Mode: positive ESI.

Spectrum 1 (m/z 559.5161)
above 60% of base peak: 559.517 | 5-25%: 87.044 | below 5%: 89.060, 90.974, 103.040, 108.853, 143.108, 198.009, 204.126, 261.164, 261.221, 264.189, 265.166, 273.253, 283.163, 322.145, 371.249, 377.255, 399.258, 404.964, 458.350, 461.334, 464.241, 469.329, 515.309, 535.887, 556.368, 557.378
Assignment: Ion formula probably C34H68N2NaO2+. This ion alone may not settle the call. Observed at 10.5 min.

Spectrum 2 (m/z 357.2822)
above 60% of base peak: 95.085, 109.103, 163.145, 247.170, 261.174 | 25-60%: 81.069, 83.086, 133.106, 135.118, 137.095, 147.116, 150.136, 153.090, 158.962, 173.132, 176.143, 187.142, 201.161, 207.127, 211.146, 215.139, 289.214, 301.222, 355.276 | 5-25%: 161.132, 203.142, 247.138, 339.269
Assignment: Fragments with one fitting formula: 135.118 C10H15+, 95.085 C7H11+. Formula: undetermined. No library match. Observed at 10.3 min.

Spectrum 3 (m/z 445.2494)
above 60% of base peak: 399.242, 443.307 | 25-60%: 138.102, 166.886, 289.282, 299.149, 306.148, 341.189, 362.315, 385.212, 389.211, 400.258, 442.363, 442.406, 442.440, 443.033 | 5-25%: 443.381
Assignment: Ion formula probably C28H33N2O3+. A better scan would help confirm this. Observed at 10.2 min.

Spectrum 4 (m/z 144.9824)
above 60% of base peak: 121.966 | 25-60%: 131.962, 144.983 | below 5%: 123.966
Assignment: Likely inorganic or metal-containing ion. Observed at 10.3 min.

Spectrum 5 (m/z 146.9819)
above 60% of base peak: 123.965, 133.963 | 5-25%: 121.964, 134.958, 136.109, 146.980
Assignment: Likely inorganic or metal-containing ion. A better scan would help confirm this. Observed at 10.3 min.

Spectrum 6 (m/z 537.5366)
above 60% of base peak: 282.279 [C18H36NO+] | 25-60%: 537.539 [C34H69N2O2+ precursor] | 5-25%: 281.294, 283.281, 299.304 | below 5%: 81.072, 256.263, 284.286, 300.312, 302.325, 310.307, 479.324, 519.539, 534.435
Assignment: C34H69N2O2+; most likely C34H68N2O2 as [M+H]+. No structure assigned. A better scan would help confirm this. Observed at 10.5 min.
Candidates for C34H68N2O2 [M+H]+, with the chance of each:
  N-[2-(hexadecanoylamino)ethyl]hexadecanamide, CCCCCCCCCCCCCCCC(=O)NCCNC(=O)CCCCCCCCCCCCCCC, p=45%
  something else, p=55%

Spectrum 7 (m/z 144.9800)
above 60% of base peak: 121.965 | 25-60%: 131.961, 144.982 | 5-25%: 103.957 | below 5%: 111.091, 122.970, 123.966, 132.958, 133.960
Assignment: Likely inorganic or metal-containing ion. Observed at 10.2 min.

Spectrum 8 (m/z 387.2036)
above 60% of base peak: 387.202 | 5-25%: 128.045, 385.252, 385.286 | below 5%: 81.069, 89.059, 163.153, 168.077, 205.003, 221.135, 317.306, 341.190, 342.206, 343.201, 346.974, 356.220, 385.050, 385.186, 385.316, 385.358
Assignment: Fragments with one fitting formula: 168.077 C7H10N3O2+, 89.059 C4H9O2+, 81.069 C6H9+. Possible markers: 89.059 (polyethylene glycol unit). Formula: undetermined. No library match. Observed at 10.2 min.

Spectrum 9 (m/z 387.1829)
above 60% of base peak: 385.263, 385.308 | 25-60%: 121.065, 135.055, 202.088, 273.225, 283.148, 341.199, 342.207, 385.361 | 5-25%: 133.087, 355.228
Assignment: Fragments with one fitting formula: 133.087 C6H13O3+, 121.065 C8H9O+. Possible markers: 133.087 (polyethylene glycol unit). Formula: undetermined. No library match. Observed at 10.4 min.

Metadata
Sample origin: Homo sapiens
Acquired on: maXis
Study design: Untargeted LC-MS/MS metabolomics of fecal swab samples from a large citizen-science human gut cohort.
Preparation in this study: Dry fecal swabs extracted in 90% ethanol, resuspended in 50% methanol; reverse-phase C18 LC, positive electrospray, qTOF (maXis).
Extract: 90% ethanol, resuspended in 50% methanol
Material: feces
Clinical group: unhealthy (not otherwise specified)
Dataset: AmericanGut3K dataset
